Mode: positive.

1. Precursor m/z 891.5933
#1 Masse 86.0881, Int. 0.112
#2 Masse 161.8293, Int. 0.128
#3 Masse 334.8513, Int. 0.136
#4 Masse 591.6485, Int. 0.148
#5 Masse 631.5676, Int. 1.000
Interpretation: Ion formula probably C47H88O13P+.

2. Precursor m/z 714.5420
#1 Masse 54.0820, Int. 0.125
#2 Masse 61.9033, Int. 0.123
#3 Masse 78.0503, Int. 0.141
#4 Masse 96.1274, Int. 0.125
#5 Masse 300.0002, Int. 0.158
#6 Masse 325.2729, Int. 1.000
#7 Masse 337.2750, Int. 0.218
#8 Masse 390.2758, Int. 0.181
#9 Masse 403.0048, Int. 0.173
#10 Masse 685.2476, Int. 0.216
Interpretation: Assigned ions: 390.2758 C20H41NO4P+, 325.2729 C20H37O3+. Ion formula probably C40H77NO7P+.

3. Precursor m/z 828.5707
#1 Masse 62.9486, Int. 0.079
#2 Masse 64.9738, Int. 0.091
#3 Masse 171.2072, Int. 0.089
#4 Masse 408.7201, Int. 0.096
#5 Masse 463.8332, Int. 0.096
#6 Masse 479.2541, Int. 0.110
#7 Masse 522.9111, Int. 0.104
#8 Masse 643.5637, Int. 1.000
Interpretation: Ion formula probably C43H84NNaO10P+. This ion alone may not settle the call.

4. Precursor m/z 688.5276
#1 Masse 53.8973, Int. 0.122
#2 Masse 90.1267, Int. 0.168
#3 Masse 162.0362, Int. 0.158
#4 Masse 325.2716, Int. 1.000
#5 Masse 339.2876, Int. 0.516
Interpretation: Peaks explained: 339.2876 C21H39O3+, 325.2716 C20H37O3+. Ion formula probably C38H75NO7P+.

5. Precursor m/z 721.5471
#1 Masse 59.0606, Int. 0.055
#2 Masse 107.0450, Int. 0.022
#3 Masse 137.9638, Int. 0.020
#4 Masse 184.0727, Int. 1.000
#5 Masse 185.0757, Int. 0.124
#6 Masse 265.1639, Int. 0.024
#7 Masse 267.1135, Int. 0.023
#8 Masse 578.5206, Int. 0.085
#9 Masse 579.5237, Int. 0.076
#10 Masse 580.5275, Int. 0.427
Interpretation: Losses from the precursor: C2H8NO4P to 580.5275. Ranked ion formulas (unconfirmed): C38H78N2O8P+, score 0.39.

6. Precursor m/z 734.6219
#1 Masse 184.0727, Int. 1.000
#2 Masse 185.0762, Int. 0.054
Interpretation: [M+H]+ of SM 36:0;O2, C41H85N2O6P. What was isolated is the M+1 isotope of that ion.

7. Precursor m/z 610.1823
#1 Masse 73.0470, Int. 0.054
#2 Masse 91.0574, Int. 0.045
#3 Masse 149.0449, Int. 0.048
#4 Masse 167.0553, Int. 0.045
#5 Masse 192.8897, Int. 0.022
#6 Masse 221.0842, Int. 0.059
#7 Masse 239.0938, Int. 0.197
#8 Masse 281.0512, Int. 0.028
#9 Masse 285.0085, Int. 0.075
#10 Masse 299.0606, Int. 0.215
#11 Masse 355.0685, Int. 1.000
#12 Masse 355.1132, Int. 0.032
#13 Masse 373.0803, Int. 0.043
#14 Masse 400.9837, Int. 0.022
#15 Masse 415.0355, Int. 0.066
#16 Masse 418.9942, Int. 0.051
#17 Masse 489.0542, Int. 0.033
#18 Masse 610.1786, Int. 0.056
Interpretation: Likely siloxane background ion.

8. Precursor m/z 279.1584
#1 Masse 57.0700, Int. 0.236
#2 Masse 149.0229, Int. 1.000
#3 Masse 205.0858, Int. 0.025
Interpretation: Assigned ions: 149.0229 C8H5O3+, 57.0700 C4H9+. Tentatively Dibutyl phthalate, CCCCOC(=O)c1ccccc1C(=O)OCCCC or a related isomer (C16H22O4, [M+H]+).
Possible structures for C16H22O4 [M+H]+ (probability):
Dibutyl phthalate, CCCCOC(=O)c1ccccc1C(=O)OCCCC: 0.55
Diisobutyl phthalate, CC(C)COC(=O)c1ccccc1C(=O)OCC(C)C: 0.11
not listed: 0.34

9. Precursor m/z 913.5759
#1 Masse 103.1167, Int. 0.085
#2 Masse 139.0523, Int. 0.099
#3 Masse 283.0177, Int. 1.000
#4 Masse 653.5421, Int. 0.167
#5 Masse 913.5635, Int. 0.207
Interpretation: Likely the lipid PI 38:2 (C47H87O13P, [M+Na]+).

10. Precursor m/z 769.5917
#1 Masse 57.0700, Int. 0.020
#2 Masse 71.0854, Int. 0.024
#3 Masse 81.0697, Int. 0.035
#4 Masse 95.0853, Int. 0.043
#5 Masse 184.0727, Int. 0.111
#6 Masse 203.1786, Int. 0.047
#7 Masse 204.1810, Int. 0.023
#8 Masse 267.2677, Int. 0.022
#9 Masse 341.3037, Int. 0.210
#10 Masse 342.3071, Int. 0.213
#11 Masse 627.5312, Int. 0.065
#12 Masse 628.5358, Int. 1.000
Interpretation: Ion formula probably C44H83NO7P+. What was isolated is the M+1 isotope of that ion.

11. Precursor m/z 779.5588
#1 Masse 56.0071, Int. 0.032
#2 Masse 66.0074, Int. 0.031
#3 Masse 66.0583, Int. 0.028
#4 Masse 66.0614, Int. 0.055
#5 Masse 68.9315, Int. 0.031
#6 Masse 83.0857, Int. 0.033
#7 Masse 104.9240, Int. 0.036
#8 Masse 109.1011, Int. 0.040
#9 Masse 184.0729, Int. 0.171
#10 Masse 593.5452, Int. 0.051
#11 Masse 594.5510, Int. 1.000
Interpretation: Ion formula probably C41H81NO10P+. What was isolated is the M+1 isotope of that ion.

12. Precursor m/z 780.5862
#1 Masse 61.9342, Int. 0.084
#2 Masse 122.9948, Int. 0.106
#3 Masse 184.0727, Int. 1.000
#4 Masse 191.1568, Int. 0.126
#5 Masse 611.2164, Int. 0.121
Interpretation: Ion formula probably C43H84NNaO7P+. This ion alone may not settle the call.

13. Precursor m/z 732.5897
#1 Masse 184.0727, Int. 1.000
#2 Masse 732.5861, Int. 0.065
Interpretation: Likely the lipid PC O-33:1 (C41H82NO7P, [M+H]+). This scan alone may not settle the call.

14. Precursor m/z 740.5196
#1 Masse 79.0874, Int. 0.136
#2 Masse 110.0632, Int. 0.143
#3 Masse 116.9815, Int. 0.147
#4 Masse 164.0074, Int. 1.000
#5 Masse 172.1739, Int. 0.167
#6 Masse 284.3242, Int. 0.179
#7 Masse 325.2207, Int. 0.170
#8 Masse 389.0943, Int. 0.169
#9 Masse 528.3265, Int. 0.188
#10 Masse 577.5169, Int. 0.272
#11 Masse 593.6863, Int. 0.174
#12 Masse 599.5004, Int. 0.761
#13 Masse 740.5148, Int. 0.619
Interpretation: Losses from the precursor: C2H8NO4P to 599.5004. Fragments: 599.5004 C37H68NaO4+, 164.0074 C2H8NNaO4P+, 116.9815 C3HO5+. Likely formula C39H76NO8P ([M+Na]+, ion C39H76NNaO8P+).

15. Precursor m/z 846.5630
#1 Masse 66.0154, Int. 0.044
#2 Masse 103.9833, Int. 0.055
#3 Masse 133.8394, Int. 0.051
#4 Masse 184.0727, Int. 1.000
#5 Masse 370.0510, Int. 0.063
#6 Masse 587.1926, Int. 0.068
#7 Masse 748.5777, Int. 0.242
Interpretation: Likely formula C48H80NO9P ([M+H]+, ion C48H81NO9P+). Likely class: Glycerophospholipids.

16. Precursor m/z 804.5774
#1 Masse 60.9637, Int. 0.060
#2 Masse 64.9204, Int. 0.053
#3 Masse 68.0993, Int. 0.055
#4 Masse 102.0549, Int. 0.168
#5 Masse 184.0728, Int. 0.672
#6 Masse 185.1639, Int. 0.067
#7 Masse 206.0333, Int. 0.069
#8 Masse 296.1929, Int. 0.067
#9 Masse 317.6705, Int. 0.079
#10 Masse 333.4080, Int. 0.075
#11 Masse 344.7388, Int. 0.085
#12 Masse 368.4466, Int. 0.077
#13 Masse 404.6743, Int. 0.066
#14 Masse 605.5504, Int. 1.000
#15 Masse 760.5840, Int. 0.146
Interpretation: Losses from the precursor: CO2 to 760.5840. Peaks explained: 760.5840 C42H83NO8P+, 184.0728 C5H15NO4P+, 102.0549 C4H8NO2+. Likely formula C43H82NO10P ([M+H]+, ion C43H83NO10P+). Likely class: Glycerophospholipids.
Possible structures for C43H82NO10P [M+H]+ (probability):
CCCCCCCCC=CCCCCCCCC(=O)OC(COC(=O)CCCCCCCCCCCCCCCCC)COP(=O)(O)OCC(NC)C(=O)O: 0.16
PT(18:0/18:1(9Z)), CCCCCCCCC=CCCCCCCCC(=O)OC(COC(=O)CCCCCCCCCCCCCCCCC)COP(=O)(O)OC(C)C(N)C(=O)O: 0.14
CCCCCCCCC=CCCCCCCCC(=O)OC(COC(=O)CCCCCCCCCCCCCCCCC)COP(=O)(O)OCCNCC(=O)O: 0.04
not listed: 0.66

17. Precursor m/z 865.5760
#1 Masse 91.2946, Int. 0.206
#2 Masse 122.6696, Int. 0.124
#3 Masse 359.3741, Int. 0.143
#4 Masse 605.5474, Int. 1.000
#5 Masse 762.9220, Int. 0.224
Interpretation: Likely formula C45H85O13P ([M+H]+, ion C45H86O13P+). This scan alone may not settle the call.

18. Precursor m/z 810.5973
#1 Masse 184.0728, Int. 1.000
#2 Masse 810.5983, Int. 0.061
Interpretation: Likely formula C46H84NO8P ([M+H]+, ion C46H85NO8P+).

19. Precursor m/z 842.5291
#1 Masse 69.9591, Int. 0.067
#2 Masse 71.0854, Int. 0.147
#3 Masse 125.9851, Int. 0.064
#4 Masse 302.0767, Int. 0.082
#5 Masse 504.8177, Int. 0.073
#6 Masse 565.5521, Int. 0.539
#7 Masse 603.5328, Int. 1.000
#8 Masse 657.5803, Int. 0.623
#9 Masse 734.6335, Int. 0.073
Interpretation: A weak lead: PS 37:1, C43H82NO10P, [M+K]+. This ion alone may not settle the call.

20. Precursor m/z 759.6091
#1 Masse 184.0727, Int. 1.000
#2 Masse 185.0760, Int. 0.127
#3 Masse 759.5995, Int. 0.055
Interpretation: Ion formula probably C43H85NO7P+.

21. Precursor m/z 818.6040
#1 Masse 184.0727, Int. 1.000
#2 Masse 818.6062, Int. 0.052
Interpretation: Likely formula C48H84NO7P ([M+H]+, ion C48H85NO7P+).

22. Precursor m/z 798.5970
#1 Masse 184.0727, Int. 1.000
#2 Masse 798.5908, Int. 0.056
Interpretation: Ion formula probably C45H85NO8P+.

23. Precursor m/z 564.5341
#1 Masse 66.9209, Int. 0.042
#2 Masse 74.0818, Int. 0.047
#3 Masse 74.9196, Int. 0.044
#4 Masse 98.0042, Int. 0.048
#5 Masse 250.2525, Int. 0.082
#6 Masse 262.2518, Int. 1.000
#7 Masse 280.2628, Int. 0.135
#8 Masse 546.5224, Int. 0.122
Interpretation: Losses from the precursor: H2O to 546.5224. Main product ions: 546.5224 C36H68NO2+, 280.2628 C18H34NO+, 262.2518 C18H32N+, 250.2525 C17H32N+. A weak lead: Cer 36:2;O2, C36H69NO3, [M+H]+.

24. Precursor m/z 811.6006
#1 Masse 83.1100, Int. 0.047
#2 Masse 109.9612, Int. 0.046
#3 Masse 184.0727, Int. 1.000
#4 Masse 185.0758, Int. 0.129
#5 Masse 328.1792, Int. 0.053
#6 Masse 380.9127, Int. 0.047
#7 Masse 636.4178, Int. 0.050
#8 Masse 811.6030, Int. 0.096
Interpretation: Likely the lipid PC 38:4 (C46H84NO8P, [M+H]+). What was isolated is the M+1 isotope of that ion.

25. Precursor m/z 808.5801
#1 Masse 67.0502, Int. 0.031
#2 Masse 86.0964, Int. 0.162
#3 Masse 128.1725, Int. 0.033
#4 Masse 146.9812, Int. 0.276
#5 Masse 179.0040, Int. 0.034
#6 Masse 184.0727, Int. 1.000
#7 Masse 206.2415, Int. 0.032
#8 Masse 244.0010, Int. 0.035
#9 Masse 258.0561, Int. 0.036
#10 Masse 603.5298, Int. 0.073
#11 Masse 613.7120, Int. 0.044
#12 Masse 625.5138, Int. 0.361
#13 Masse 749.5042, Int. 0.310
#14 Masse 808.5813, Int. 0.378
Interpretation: Losses from the precursor: C3H9N to 749.5042. Ion formula probably C44H84NNaO8P+. This scan alone may not settle the call.

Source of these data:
Species: Homo sapiens
Mass spectrometer: Thermo Q Exactive Orbitrap
Extract: butanol-methanol 1:1
Material: prostate cancer cells
Genotype: empty vector control
Strain: CWR22res
Sample: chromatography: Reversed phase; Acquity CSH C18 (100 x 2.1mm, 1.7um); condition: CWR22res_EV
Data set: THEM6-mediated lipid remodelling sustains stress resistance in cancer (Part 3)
